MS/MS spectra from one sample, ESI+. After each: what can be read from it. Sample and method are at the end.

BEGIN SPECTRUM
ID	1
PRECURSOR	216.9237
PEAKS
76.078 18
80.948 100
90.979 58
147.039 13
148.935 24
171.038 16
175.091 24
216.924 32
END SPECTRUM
Probably not a sample metabolite as such: salt cluster ion, C2O2ClF3Na3+. RT = 792 s

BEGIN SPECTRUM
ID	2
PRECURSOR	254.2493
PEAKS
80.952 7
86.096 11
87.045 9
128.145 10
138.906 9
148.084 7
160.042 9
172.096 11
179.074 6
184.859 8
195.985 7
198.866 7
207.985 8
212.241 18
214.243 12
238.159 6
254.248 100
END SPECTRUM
Tentative composition C16H32NO+. A better scan would help confirm this. RT = 795 s

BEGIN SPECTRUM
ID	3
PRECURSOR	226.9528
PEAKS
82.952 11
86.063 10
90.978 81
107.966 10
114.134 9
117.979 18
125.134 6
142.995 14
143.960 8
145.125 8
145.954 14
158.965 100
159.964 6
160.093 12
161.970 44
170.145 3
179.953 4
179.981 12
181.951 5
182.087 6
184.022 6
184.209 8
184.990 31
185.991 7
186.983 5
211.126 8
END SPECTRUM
Likely inorganic or metal-containing ion. RT = 796 s

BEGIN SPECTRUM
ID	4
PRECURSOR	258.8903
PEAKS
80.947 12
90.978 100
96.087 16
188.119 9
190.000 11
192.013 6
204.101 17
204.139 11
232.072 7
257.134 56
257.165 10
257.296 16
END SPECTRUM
Probably not a sample metabolite as such: salt cluster ion, CH5O4Cl2Na3K+. A better scan would help confirm this. RT = 799 s

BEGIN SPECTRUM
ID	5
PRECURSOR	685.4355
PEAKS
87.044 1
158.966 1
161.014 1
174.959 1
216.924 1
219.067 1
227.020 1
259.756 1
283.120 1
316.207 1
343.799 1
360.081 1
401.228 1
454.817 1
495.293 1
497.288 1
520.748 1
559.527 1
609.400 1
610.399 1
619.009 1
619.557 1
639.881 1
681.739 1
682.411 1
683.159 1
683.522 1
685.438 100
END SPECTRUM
Composition C42H63NaO4P+; not identified further. This ion alone may not settle the call. RT = 800 s

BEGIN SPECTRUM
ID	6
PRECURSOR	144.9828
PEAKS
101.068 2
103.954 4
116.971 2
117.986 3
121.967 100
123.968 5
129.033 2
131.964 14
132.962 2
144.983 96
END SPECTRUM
Likely inorganic or metal-containing ion. RT = 801 s

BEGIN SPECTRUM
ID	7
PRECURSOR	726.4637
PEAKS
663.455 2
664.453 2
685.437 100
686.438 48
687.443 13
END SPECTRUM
Ranked ion formulas (unconfirmed): C35H68NO14+, score 0.15. RT = 804 s

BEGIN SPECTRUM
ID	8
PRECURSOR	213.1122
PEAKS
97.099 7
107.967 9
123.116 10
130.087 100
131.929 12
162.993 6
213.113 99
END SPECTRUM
Tentative composition C12H13N4+. A better scan would help confirm this. RT = 804 s

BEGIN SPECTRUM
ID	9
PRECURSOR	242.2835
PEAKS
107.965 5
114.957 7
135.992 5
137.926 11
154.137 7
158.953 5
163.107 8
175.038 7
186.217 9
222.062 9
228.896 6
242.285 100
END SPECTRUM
Tentative composition C16H36N+. RT = 805 s

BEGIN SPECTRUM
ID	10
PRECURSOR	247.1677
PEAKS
80.947 24
90.978 7
120.945 5
122.917 5
124.087 100 <C6H10N3+>
125.069 5
125.094 16
148.092 14
165.117 9
166.117 14
188.998 9
204.987 6
206.145 13
222.998 8
247.167 35 <precursor>
END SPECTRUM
Tentative composition C12H19N6+. A better scan would help confirm this. RT = 813 s

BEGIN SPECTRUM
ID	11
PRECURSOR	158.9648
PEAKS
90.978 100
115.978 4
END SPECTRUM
Probably not a sample metabolite as such: salt cluster ion, C2H2O4Na3+. A better scan would help confirm this. RT = 818 s

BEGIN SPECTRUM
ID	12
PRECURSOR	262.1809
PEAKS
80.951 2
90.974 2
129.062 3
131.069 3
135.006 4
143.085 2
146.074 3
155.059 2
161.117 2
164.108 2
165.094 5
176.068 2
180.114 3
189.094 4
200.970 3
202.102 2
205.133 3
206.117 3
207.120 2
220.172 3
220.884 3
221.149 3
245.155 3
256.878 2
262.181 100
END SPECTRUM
Tentative composition C16H24NO2+. A better scan would help confirm this. RT = 821 s

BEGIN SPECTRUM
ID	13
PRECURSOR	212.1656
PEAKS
111.119 4
130.087 100 <C6H12NO2+>
131.089 7
155.112 5
169.085 6
170.189 11
177.110 7
212.169 37
END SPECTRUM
Ion C12H22NO2+, likely [M+H]+ of C12H21NO2; structure open. RT = 824 s

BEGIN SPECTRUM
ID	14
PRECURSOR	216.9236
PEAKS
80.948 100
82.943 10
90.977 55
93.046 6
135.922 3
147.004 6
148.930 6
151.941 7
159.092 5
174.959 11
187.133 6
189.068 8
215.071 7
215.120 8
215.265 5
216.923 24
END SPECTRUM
Probably not a sample metabolite as such: salt cluster ion, C2O2ClF3Na3+. A better scan would help confirm this. RT = 825 s

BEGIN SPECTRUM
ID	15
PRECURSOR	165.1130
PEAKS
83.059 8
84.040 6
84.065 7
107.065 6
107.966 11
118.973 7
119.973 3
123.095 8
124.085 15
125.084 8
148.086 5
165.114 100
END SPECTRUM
Tentative composition C8H13N4+. RT = 827 s

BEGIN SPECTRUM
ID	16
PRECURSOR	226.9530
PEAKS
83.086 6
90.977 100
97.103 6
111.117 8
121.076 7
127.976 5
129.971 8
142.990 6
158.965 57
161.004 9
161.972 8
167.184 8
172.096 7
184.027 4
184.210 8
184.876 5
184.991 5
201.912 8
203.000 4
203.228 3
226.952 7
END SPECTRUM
Probably not a sample metabolite as such: salt cluster ion, C3H3O6Na4+. RT = 829 s

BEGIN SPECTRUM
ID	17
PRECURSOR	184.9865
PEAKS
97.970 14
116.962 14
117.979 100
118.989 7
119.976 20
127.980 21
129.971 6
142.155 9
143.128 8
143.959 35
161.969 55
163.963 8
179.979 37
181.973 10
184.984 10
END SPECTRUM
Likely inorganic or metal-containing ion. RT = 830 s

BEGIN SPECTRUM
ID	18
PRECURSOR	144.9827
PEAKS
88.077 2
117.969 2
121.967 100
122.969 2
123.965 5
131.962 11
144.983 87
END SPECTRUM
Likely inorganic or metal-containing ion. A better scan would help confirm this. RT = 833 s

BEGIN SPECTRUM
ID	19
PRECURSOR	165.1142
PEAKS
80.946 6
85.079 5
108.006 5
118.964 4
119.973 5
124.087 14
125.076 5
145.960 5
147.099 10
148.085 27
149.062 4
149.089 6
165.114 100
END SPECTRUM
Tentative composition C8H13N4+. A better scan would help confirm this. RT = 851 s

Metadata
MS platform: maXis
Run type: pooled QC
Title: CalTech murine model autism study
Keywords: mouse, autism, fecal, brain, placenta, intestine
